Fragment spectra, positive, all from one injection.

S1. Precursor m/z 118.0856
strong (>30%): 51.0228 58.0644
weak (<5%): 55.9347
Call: The ion is C5H12NO2+. Confidence 0.98. tR 0.1 min.
Fragment ions: 58.0644 C3H8N+ (C2H4O2 lost); 51.0228 C4H3+ (CH9NO2 lost)

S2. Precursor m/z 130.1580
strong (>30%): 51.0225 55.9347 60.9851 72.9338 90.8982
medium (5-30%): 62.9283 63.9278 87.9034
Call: Ion formula probably C8H20N+. A better scan would help confirm this. Much of the strong signal is not assigned to this ion. tR 0.1 min.

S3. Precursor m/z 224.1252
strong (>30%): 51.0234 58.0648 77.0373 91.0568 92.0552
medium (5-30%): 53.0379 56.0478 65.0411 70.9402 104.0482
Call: Ion formula probably C12H18NO3+. A better scan would help confirm this. Confidence 0.77. tR 0.2 min.
Fragment ions: 104.0482 C7H6N+; 77.0373 C6H5+; 58.0648 C3H8N+; 56.0478 C3H6N+; 53.0379 C4H5+; 51.0234 C4H3+

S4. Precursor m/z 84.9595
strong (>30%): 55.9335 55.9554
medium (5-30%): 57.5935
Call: Likely inorganic or metal-containing ion. A better scan would help confirm this. Confidence 0.78. tR 0.3 min.

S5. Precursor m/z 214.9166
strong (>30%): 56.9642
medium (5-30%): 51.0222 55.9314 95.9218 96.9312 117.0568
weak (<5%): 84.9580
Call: Likely inorganic or metal-containing ion. Confidence 0.80. tR 0.3 min.

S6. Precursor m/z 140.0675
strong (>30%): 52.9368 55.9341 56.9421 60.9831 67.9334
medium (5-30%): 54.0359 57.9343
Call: Ion formula probably C5H11NNaO2+. Another ion of the same compound would help confirm this. Much of the strong signal is not assigned to this ion. tR 0.4 min.

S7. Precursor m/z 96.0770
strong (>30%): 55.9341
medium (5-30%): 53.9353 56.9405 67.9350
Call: Likely inorganic or metal-containing ion. Confidence 0.80. tR 0.4 min.

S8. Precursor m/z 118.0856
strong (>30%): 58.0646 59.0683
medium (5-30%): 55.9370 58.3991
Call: The ion is C5H12NO2+. Confidence 1.00. tR 0.4 min.
Fragment ions: 58.0646 C3H8N+ (C2H4O2 lost)

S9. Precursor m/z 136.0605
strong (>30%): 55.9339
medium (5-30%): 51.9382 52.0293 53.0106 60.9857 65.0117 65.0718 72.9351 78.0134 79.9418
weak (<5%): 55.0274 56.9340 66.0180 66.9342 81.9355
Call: Ion formula probably C5H6N5+. Much of the strong signal is not assigned to this ion. tR 0.5 min.

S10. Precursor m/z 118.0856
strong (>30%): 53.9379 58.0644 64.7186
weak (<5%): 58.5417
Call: The ion is C5H12NO2+. A better scan would help confirm this. Confidence 0.96. tR 0.6 min.
Fragment ions: 58.0644 C3H8N+ (C2H4O2 lost)

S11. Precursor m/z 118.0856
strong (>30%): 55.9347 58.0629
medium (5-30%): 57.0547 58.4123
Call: The ion is C5H12NO2+. Much of the strong signal is not assigned to this ion. tR 0.7 min.

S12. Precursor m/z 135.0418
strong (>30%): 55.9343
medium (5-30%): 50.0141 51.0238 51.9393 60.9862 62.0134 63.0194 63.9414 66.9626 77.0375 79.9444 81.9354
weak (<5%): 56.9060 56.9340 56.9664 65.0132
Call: Ion formula probably C8H7O2+. Much of the strong signal is not assigned to this ion. tR 0.8 min.

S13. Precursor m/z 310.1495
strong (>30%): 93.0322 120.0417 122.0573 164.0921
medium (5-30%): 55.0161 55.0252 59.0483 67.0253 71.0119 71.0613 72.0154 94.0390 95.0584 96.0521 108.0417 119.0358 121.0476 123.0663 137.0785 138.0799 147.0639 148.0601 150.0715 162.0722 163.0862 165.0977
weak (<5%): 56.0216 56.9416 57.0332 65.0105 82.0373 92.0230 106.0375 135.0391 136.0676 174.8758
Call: [M+H]+ of C13H19N5O4; a weak lead is COC1C(CO)OC(n2cnc3c(N(C)C)ncnc32)C1O or something close to it. Likely class: Purine nucleosides. Confidence 0.50. tR 0.9 min.
Fragment ions: 164.0921 C7H10N5+; 163.0862 C9H11N2O+; 147.0639 C6H11O4+; 135.0391 C3H7N2O4+; 119.0358 C5H3N4+; 94.0390 C4H4N3+; 93.0322 C6H5O+; 92.0230 C4H2N3+; 71.0613 C3H7N2+; 71.0119 C3H3O2+; 59.0483 C3H7O+; 57.0332 C3H5O+
Structure candidates for C13H19N5O4 [M+H]+, most likely first: COC1C(CO)OC(n2cnc3c(N(C)C)ncnc32)C1O 14%; COC1C(O)C(CO)OC1n1cnc2c(N(C)C)ncnc21 5%; COCC1OC(n2cnc3c(N(C)C)ncnc32)C(O)C1O (in silico) 5%; other 76%

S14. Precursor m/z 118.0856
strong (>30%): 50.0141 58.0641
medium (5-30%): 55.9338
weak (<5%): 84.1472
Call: Ion formula probably C5H12NO2+. Confidence 0.90. tR 1.0 min.
Fragment ions: 58.0641 C3H8N+ (C2H4O2 lost)

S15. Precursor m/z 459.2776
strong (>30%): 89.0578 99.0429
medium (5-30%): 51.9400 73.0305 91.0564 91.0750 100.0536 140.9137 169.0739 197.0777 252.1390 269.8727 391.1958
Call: Ion formula probably C20H43O11+. Another ion of the same compound would help confirm this. Confidence 0.73. tR 1.1 min.
Fragment ions: 99.0429 C5H7O2+; 91.0750 C4H11O2+; 89.0578 C4H9O2+

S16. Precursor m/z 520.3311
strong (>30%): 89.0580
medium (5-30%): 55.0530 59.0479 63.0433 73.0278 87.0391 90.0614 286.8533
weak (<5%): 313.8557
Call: [M+NH4]+ of C22H46O12, probably undecaethylene glycol, OCCOCCOCCOCCOCCOCCOCCOCCOCCOCCOCCO. Confidence 0.84. tR 1.1 min.
Fragment ions: 89.0580 C4H9O2+ (*CCOCCO); 73.0278 C3H5O2+; 63.0433 C2H7O2+; 59.0479 C3H7O+; 55.0530 C4H7+
Structure candidates for C22H46O12 [M+NH4]+, most likely first: undecaethylene glycol, OCCOCCOCCOCCOCCOCCOCCOCCOCCOCCOCCO 84%; other 16%

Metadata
Organism or sample type: Antarctic bacteria
MS platform: Agilent QTOF
Medium: ES
Project: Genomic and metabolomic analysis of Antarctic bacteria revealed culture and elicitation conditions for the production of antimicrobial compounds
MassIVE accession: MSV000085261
